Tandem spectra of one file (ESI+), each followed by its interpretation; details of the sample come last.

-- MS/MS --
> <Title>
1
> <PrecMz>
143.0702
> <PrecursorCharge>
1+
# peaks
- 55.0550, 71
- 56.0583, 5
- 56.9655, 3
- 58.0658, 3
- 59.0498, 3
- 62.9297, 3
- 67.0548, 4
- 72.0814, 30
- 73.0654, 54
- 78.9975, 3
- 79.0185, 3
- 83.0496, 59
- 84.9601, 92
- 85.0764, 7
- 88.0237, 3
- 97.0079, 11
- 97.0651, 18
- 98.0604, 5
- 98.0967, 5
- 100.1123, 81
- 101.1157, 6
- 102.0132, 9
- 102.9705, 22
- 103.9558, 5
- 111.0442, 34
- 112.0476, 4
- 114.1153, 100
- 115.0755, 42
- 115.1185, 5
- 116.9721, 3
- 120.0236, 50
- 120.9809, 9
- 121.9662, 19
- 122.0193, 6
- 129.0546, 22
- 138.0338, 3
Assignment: Composition C7H11O3+; not identified further. May be an in-source fragment. Some main peaks are unassigned, so the spectrum may be mixed. Retention time: 193 s.

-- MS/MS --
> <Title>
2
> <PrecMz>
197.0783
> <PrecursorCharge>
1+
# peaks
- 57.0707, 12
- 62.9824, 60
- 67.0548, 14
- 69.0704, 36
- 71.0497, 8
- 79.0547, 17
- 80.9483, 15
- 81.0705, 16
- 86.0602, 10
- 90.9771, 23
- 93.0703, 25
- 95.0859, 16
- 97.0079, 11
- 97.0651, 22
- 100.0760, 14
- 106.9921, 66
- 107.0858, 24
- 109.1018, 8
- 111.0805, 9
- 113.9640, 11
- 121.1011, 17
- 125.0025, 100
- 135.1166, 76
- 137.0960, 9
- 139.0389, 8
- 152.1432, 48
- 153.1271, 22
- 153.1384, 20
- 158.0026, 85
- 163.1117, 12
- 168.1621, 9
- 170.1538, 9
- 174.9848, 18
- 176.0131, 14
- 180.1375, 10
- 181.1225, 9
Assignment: Tentative composition C8H14NaO4+. Some main peaks are unassigned, so the spectrum may be mixed. Retention time: 193 s.

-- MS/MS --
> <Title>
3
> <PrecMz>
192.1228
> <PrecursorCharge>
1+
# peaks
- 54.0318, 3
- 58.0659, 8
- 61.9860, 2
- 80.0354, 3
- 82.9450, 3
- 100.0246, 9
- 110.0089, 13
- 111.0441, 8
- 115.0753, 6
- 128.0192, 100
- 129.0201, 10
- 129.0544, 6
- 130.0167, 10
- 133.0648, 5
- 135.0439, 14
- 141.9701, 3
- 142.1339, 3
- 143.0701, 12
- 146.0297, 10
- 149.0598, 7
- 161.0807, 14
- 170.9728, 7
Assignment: Tentative composition C8H18NO4+. Some main peaks are unassigned, so the spectrum may be mixed. Retention time: 193 s.

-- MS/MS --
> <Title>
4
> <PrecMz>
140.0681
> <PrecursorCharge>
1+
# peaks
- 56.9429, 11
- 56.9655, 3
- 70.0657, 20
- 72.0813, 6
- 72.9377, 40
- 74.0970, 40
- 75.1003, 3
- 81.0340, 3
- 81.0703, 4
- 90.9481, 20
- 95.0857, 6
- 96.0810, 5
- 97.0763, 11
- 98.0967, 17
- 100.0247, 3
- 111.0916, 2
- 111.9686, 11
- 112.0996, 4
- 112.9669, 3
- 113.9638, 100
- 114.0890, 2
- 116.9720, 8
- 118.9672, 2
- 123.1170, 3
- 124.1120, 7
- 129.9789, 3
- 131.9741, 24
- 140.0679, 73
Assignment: By mass alone: 72.0813 C4H10N+. Retention time: 193 s.

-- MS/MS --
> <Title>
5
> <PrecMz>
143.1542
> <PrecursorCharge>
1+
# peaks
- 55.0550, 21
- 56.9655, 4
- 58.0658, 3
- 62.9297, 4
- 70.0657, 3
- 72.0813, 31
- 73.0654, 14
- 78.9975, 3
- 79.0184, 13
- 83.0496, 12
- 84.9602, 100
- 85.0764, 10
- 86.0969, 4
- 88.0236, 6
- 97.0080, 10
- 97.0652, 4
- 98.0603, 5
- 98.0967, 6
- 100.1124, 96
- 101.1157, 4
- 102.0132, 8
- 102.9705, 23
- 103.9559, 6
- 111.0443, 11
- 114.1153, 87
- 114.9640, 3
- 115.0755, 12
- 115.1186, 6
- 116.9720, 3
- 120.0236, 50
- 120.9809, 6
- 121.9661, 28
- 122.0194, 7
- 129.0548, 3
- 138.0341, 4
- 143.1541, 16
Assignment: Likely formula C8H18N2 ([M+H]+, ion C8H19N2+). Some main peaks are unassigned, so the spectrum may be mixed. Retention time: 193 s.

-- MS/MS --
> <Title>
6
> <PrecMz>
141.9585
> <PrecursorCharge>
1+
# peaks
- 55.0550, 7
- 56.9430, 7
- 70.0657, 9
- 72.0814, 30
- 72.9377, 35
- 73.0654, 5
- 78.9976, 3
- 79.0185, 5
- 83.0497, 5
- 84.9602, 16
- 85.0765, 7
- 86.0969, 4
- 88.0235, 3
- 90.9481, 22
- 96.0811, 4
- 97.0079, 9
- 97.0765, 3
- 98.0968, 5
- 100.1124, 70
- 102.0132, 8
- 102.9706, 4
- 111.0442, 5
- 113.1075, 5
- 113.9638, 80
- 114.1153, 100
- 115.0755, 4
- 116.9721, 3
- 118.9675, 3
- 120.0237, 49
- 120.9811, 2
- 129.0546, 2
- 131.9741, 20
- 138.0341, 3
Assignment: Probably not a sample metabolite as such: iron adduct ion, FeC3H4NO2+. Confidence 0.97. Retention time: 194 s.

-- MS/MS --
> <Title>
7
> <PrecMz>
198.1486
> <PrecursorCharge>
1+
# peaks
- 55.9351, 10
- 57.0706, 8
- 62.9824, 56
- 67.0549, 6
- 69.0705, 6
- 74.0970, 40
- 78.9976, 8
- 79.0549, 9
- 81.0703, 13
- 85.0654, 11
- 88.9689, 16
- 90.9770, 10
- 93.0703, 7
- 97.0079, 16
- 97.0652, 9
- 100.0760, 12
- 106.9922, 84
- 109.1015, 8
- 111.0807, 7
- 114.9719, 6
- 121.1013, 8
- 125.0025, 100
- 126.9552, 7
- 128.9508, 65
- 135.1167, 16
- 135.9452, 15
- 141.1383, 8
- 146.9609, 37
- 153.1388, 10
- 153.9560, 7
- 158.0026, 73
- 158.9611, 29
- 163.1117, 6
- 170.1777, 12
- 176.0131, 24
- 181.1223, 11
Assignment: Tentative composition C11H20NO2+. This scan alone may not settle the call. Some main peaks are unassigned, so the spectrum may be mixed. Retention time: 195 s.

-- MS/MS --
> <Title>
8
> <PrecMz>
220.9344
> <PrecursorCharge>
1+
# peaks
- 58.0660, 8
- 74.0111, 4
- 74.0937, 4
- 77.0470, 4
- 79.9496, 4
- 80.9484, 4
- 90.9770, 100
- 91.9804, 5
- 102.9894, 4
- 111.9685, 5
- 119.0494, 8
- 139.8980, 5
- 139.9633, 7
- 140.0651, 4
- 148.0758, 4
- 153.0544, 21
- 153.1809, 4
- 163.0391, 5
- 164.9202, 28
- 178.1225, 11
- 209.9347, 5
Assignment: Reads as inorganic or metal-containing ion. Confidence 0.80. Retention time: 195 s.

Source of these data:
Source: Homo sapiens
Instrument: Q Exactive
Material: blood plasma
Project: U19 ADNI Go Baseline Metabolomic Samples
Tags: plasma
